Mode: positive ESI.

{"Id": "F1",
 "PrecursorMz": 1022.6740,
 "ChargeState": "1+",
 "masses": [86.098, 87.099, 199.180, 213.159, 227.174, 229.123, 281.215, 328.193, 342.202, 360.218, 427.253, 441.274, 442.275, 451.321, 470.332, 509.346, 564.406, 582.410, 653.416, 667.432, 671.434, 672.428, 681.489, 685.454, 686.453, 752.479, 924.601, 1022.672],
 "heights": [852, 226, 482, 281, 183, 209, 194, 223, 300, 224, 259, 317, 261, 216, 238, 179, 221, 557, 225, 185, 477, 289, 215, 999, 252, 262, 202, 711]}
Likely Surfactin B, CC(C)CCCCCCCCC1CC(=O)NC(CCC(=O)O)C(=O)NC(CC(C)C)C(=O)NC(CC(C)C)C(=O)NC(C(C)C)C(=O)NC(CC(=O)O)C(=O)NC(CC(C)C)C(=O)NC(CC(C)C)C(=O)O1 or a close isomer (C52H91N7O13, [M+H]+). Likely class: Peptidomimetics. It comes off at 169 s.
Structure candidates for C52H91N7O13 [M+H]+, most likely first: Surfactin B, CC(C)CCCCCCCCC1CC(=O)NC(CCC(=O)O)C(=O)NC(CC(C)C)C(=O)NC(CC(C)C)C(=O)NC(C(C)C)C(=O)NC(CC(=O)O)C(=O)NC(CC(C)C)C(=O)NC(CC(C)C)C(=O)O1 34% | Surfactin, CCCCCCCCCCCC1CC(=O)NC(CCC(=O)O)C(=O)NC(CC(C)C)C(=O)NC(CC(C)C)C(=O)NC(C(C)C)C(=O)NC(CC(=O)O)C(=O)NC(CC(C)C)C(=O)NC(CC(C)C)C(=O)O1 27% | CC(C)CCCCCCCCCC1CC(=O)NC(CC(=O)O)C(=O)NC(CC(C)C)C(=O)NC(CC(C)C)C(=O)NC(C(C)C)C(=O)NC(C(C)C)C(=O)NC(CCC(=O)O)C(=O)NC(CC(C)C)C(=O)O1 3% | not listed 36%
Peaks: m/z 1022.672 C52H92N7O13+ (precursor) | m/z 281.215 C11H29N4O4+ | m/z 227.174 C12H23N2O2+ | m/z 213.159 C11H21N2O2+ | m/z 199.180 C11H23N2O+

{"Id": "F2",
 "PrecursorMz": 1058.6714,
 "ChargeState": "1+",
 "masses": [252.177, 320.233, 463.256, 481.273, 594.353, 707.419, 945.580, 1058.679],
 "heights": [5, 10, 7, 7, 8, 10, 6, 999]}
Likely formula C53H93N7O13 ([M+Na]+, ion C53H93N7NaO13+). It comes off at 169 s.
Structure candidates for C53H93N7O13 [M+Na]+, most likely first: CCCCCCCCCCCCC1CC(=O)NC(CCC(=O)O)C(=O)NC(CC(C)C)C(=O)NC(CC(C)C)C(=O)NC(C(C)C)C(=O)NC(CC(=O)O)C(=O)NC(CC(C)C)C(=O)NC(CC(C)C)C(=O)O1 9% | Surfactin C, CC(C)CCCCCCCCCC1CC(O)=NC(CCC(=O)O)C(O)=NC(CC(C)C)C(O)=NC(CC(C)C)C(O)=NC(C(C)C)C(O)=NC(CC(=O)O)C(O)=NC(CC(C)C)C(O)=NC(CC(C)C)C(=O)O1 3% | not listed 88%

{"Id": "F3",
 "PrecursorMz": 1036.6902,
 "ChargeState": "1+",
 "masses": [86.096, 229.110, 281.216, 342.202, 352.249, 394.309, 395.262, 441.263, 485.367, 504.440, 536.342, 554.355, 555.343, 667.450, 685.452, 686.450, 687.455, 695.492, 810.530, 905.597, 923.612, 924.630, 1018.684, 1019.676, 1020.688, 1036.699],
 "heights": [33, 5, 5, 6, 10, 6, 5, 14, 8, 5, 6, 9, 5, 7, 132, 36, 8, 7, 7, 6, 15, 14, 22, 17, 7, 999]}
[M+H]+ of C53H93N7O13; a weak lead is Surfactin C, CC(C)CCCCCCCCCC1CC(O)=NC(CCC(=O)O)C(O)=NC(CC(C)C)C(O)=NC(CC(C)C)C(O)=NC(C(C)C)C(O)=NC(CC(=O)O)C(O)=NC(CC(C)C)C(O)=NC(CC(C)C)C(=O)O1 or something close to it. It comes off at 169 s.
Structure candidates for C53H93N7O13 [M+H]+, most likely first: Surfactin C, CC(C)CCCCCCCCCC1CC(O)=NC(CCC(=O)O)C(O)=NC(CC(C)C)C(O)=NC(CC(C)C)C(O)=NC(C(C)C)C(O)=NC(CC(=O)O)C(O)=NC(CC(C)C)C(O)=NC(CC(C)C)C(=O)O1 24% | not listed 76%
Peaks: m/z 1036.699 C53H94N7O13+ (precursor) | m/z 1018.684 C53H92N7O12+ | m/z 86.096 C5H12N+

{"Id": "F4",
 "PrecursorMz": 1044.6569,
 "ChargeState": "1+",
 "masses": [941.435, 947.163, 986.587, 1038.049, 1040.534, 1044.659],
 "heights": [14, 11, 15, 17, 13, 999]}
Ion formula probably C52H91N7NaO13+. This scan alone may not settle the call. It comes off at 169 s.

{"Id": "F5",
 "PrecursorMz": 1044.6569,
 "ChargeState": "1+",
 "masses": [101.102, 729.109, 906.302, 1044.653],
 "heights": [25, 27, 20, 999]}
Ion formula probably C52H91N7NaO13+. This scan alone may not settle the call. It comes off at 170 s.

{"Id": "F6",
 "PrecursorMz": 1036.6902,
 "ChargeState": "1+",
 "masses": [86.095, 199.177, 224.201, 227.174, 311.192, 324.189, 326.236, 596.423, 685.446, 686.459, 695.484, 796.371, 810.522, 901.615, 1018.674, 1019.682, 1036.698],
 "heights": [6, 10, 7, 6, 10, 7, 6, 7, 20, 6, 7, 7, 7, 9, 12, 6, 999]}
Likely formula C53H93N7O13 ([M+H]+, ion C53H94N7O13+). It comes off at 170 s.
Peaks: m/z 1036.698 C53H94N7O13+ (precursor) | m/z 1018.674 C53H92N7O12+ | m/z 311.192 C11H27N4O6+ | m/z 227.174 C12H23N2O2+ | m/z 224.201 C14H26NO+ | m/z 86.095 C5H12N+

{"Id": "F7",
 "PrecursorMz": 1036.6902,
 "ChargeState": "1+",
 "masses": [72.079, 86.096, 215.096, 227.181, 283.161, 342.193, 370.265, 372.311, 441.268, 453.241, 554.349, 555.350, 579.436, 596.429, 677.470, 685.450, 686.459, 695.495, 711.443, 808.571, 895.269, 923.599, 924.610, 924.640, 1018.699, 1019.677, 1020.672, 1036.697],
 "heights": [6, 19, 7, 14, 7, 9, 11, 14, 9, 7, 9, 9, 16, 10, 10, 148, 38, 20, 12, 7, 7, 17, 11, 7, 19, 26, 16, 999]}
Likely formula C53H93N7O13 ([M+H]+, ion C53H94N7O13+). It comes off at 170 s.
Peaks: m/z 1036.697 C53H94N7O13+ (precursor) | m/z 283.161 C9H23N4O6+ | m/z 227.181 C17H23+ | m/z 86.096 C5H12N+ | m/z 72.079 C4H10N+

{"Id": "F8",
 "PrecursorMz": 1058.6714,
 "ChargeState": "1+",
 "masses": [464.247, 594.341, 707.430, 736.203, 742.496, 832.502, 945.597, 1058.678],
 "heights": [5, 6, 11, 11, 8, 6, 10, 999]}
Ion formula C53H93N7NaO13+; adduct and structure open. Likely class: Peptidomimetics. It comes off at 171 s.

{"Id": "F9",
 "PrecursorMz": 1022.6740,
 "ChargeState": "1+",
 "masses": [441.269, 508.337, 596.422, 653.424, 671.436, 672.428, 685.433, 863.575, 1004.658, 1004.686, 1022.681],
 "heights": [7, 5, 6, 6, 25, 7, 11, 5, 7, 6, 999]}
Ion formula probably C52H92N7O13+. It comes off at 171 s.
Peaks: m/z 1022.681 C52H92N7O13+ (precursor) | m/z 1004.658 C52H90N7O12+

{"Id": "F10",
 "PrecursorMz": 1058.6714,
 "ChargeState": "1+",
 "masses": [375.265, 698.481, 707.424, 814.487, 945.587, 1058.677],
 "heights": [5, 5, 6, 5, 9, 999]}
Likely formula C53H93N7O13 ([M+Na]+, ion C53H93N7NaO13+). Likely class: Peptidomimetics. It comes off at 172 s.
Structure candidates for C53H93N7O13 [M+Na]+, most likely first: Surfactin C, CC(C)CCCCCCCCCC1CC(O)=NC(CCC(=O)O)C(O)=NC(CC(C)C)C(O)=NC(CC(C)C)C(O)=NC(C(C)C)C(O)=NC(CC(=O)O)C(O)=NC(CC(C)C)C(O)=NC(CC(C)C)C(=O)O1 30% | not listed 70%

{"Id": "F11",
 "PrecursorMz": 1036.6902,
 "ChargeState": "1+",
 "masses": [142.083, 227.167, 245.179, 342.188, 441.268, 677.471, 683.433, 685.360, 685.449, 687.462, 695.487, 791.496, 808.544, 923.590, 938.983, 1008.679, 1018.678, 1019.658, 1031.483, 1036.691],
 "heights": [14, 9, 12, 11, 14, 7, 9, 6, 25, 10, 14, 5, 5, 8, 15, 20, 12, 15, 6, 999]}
Ion formula probably C53H94N7O13+. It comes off at 172 s.
Peaks: m/z 1036.691 C53H94N7O13+ (precursor) | m/z 1019.658 C53H91N6O13+ | m/z 1018.678 C53H92N7O12+ | m/z 685.360 C32H53N4O12+

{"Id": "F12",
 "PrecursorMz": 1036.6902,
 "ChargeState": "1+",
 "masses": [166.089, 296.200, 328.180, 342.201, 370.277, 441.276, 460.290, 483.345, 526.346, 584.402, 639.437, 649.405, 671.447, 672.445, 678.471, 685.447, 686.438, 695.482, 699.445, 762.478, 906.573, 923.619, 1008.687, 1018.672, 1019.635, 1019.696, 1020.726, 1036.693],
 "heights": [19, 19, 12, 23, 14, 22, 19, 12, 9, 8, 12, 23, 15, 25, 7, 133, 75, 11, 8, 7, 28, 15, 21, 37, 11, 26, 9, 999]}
[M+H]+ of C53H93N7O13; a weak lead is [Ile7]-surfactin, CCC(C)C1NC(=O)C(CC(C)C)NC(=O)C(CC(=O)O)NC(=O)C(C(C)C)NC(=O)C(CC(C)C)NC(=O)C(CC(C)C)NC(=O)C(CCC(=O)O)NC(=O)CC(CCCCCCCCCC(C)C)OC1=O or something close to it. It comes off at 172 s.
Peaks: m/z 1036.693 C53H94N7O13+ (precursor) | m/z 1018.672 C53H92N7O12+

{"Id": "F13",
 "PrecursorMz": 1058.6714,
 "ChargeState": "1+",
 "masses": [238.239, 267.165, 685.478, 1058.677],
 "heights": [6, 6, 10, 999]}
[M+Na]+ of C53H93N7O13; a weak lead is COC(=O)CC1NC(=O)C(C(C)C)NC(=O)C(CC(C)C)NC(=O)C(CC(C)C)NC(=O)C(CCC(=O)O)NC(=O)CC(CCCCCCCCC(C)C)OC(=O)C(CC(C)C)NC(=O)C(CC(C)C)NC1=O or something close to it. It comes off at 173 s.

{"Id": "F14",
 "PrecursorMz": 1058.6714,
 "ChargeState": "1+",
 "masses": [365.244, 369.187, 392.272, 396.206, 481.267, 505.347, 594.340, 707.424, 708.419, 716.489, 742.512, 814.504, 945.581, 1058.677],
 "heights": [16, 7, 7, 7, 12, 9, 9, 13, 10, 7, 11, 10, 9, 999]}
[M+Na]+ of C53H93N7O13; a weak lead is CC(C)CCCCCCCCCCC1OC(=O)C(CC(C)C)NC(=O)C(CC(C)C)NC(=O)C(CC(=O)O)NC(=O)C(C(C)C)NC(=O)C(CC(C)C)NC(=O)C(CC(C)C)NC(=O)C(CCC(=O)O)NC1=O or something close to it. It comes off at 173 s.
Structure candidates for C53H93N7O13 [M+Na]+, most likely first: Surfactin C, CC(C)CCCCCCCCCC1CC(O)=NC(CCC(=O)O)C(O)=NC(CC(C)C)C(O)=NC(CC(C)C)C(O)=NC(C(C)C)C(O)=NC(CC(=O)O)C(O)=NC(CC(C)C)C(O)=NC(CC(C)C)C(=O)O1 26% | CC(C)CCCCCCCCCCC1OC(=O)C(CC(C)C)NC(=O)C(CC(C)C)NC(=O)C(CC(=O)O)NC(=O)C(C(C)C)NC(=O)C(CC(C)C)NC(=O)C(CC(C)C)NC(=O)C(CCC(=O)O)NC1=O 5% | CCC(C)CCCCCCCCC1CC(O)=NC(CCC(=O)O)C(O)=NC(CC(C)C)C(O)=NC(CC(C)C)C(O)=NC(C(C)C)C(O)=NC(CC(=O)O)C(O)=NC(CC(C)C)C(O)=NC(CC(C)C)C(=O)O1 4% | not listed 65%

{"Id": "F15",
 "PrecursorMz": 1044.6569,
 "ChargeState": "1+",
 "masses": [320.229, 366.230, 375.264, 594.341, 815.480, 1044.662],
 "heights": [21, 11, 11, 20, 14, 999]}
Likely Surfactin B, CC(C)CCCCCCCCC1CC(=O)NC(CCC(=O)O)C(=O)NC(CC(C)C)C(=O)NC(CC(C)C)C(=O)NC(C(C)C)C(=O)NC(CC(=O)O)C(=O)NC(CC(C)C)C(=O)NC(CC(C)C)C(=O)O1 or a close isomer (C52H91N7O13, [M+Na]+). It comes off at 173 s.
Structure candidates for C52H91N7O13 [M+Na]+, most likely first: Surfactin B, CC(C)CCCCCCCCC1CC(=O)NC(CCC(=O)O)C(=O)NC(CC(C)C)C(=O)NC(CC(C)C)C(=O)NC(C(C)C)C(=O)NC(CC(=O)O)C(=O)NC(CC(C)C)C(=O)NC(CC(C)C)C(=O)O1 49% | Surfactin, CCCCCCCCCCCC1CC(=O)NC(CCC(=O)O)C(=O)NC(CC(C)C)C(=O)NC(CC(C)C)C(=O)NC(C(C)C)C(=O)NC(CC(=O)O)C(=O)NC(CC(C)C)C(=O)NC(CC(C)C)C(=O)O1 11% | not listed 40%

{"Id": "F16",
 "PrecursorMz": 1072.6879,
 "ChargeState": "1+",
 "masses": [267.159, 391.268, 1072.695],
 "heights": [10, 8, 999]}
Likely Surfactin D, CC(C)CCCCCCCCCCC1CC(=O)NC(CCC(=O)O)C(=O)NC(CC(C)C)C(=O)NC(CC(C)C)C(=O)NC(C(C)C)C(=O)NC(CC(=O)O)C(=O)NC(CC(C)C)C(=O)NC(CC(C)C)C(=O)O1 or a close isomer (C54H95N7O13, [M+Na]+). This scan alone may not settle the call. It comes off at 174 s.
Structure candidates for C54H95N7O13 [M+Na]+, most likely first: Surfactin D, CC(C)CCCCCCCCCCC1CC(=O)NC(CCC(=O)O)C(=O)NC(CC(C)C)C(=O)NC(CC(C)C)C(=O)NC(C(C)C)C(=O)NC(CC(=O)O)C(=O)NC(CC(C)C)C(=O)NC(CC(C)C)C(=O)O1 29% | CCCC1NC(=O)C(CCC(=O)O)NC(=O)CC(CCCCCCCCCCCC(C)C)OC(=O)C(C(C)C)NC(=O)C(CC(C)C)NC(=O)C(CC(=O)O)NC(=O)C(CC(C)C)NC(=O)C(CC(C)C)NC1=O 4% | CCCCCCCCCCCCCC1CC(=O)NC(CCC(=O)O)C(=O)NC(CC(C)C)C(=O)NC(CC(C)C)C(=O)NC(CC(C)C)C(=O)NC(CC(=O)O)C(=O)NC(CC(C)C)C(=O)NC(C(C)C)C(=O)O1 4% | not listed 63%

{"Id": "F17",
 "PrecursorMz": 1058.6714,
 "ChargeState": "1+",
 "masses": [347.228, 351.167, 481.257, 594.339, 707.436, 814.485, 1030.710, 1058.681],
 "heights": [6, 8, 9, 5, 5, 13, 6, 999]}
Likely formula C53H93N7O13 ([M+Na]+, ion C53H93N7NaO13+). It comes off at 174 s.
Structure candidates for C53H93N7O13 [M+Na]+, most likely first: Pumilacidin B, CC(C)CCCCCCCCCC1CC(=O)NC(CCC(=O)O)C(=O)NC(CC(C)C)C(=O)NC(CC(C)C)C(=O)NC(CC(C)C)C(=O)NC(CC(=O)O)C(=O)NC(CC(C)C)C(=O)NC(C(C)C)C(=O)O1 5% | Anteiso-C15 Ile2,7 surfactin, CCC(C)CCCCCCCCC1CC(=O)NC(CCC(=O)O)C(=O)NC(C(C)CC)C(=O)NC(CC(C)C)C(=O)NC(C(C)C)C(=O)NC(CC(=O)O)C(=O)NC(CC(C)C)C(=O)NC(C(C)CC)C(=O)O1 4% | Surfactin C, CC(C)CCCCCCCCCC1CC(O)=NC(CCC(=O)O)C(O)=NC(CC(C)C)C(O)=NC(CC(C)C)C(O)=NC(C(C)C)C(O)=NC(CC(=O)O)C(O)=NC(CC(C)C)C(O)=NC(CC(C)C)C(=O)O1 4% | not listed 87%

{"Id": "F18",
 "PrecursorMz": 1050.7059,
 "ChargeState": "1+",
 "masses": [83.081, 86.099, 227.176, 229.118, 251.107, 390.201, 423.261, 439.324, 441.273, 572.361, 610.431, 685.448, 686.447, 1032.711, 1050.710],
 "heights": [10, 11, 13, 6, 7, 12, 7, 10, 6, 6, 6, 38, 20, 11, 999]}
Ion formula probably C54H96N7O13+. It comes off at 174 s.
Structure candidates for C54H95N7O13 [M+H]+, most likely first: Surfactin D, CC(C)CCCCCCCCCCC1CC(=O)NC(CCC(=O)O)C(=O)NC(CC(C)C)C(=O)NC(CC(C)C)C(=O)NC(C(C)C)C(=O)NC(CC(=O)O)C(=O)NC(CC(C)C)C(=O)NC(CC(C)C)C(=O)O1 13% | CCCCCCCCCCCCCC1CC(=O)NC(CCC(=O)O)C(=O)NC(CC(C)C)C(=O)NC(CC(C)C)C(=O)NC(CC(C)C)C(=O)NC(CC(=O)O)C(=O)NC(CC(C)C)C(=O)NC(C(C)C)C(=O)O1 12% | not listed 75%
Peaks: m/z 1050.710 C54H96N7O13+ (precursor) | m/z 227.176 C12H23N2O2+

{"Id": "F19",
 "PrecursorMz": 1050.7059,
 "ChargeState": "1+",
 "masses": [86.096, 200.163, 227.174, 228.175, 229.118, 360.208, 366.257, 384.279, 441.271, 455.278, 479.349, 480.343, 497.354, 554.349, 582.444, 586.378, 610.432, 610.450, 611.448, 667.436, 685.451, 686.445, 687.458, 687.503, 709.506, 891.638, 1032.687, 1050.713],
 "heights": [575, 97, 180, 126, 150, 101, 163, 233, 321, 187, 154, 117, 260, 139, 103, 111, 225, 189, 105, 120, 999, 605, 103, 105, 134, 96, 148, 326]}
Likely formula C54H95N7O13 ([M+H]+, ion C54H96N7O13+). Likely class: Peptidomimetics. It comes off at 174 s.
Structure candidates for C54H95N7O13 [M+H]+, most likely first: Surfactin D, CC(C)CCCCCCCCCCC1CC(=O)NC(CCC(=O)O)C(=O)NC(CC(C)C)C(=O)NC(CC(C)C)C(=O)NC(C(C)C)C(=O)NC(CC(=O)O)C(=O)NC(CC(C)C)C(=O)NC(CC(C)C)C(=O)O1 20% | CCCCCCCCCCCCCC1CC(=O)NC(CCC(=O)O)C(=O)NC(CC(C)C)C(=O)NC(CC(C)C)C(=O)NC(CC(C)C)C(=O)NC(CC(=O)O)C(=O)NC(CC(C)C)C(=O)NC(C(C)C)C(=O)O1 5% | not listed 75%
Peaks: m/z 1050.713 C54H96N7O13+ (precursor) | m/z 1032.687 C54H94N7O12+ | m/z 384.279 C15H38N5O6+ | m/z 228.175 C16H22N+ | m/z 227.174 C12H23N2O2+ | m/z 86.096 C5H12N+

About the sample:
Species: Antarctic bacteria
Mass spectrometer: Agilent QTOF
This injection: treatment: sodium nitroprusside (SNP); medium: ISP4
Title: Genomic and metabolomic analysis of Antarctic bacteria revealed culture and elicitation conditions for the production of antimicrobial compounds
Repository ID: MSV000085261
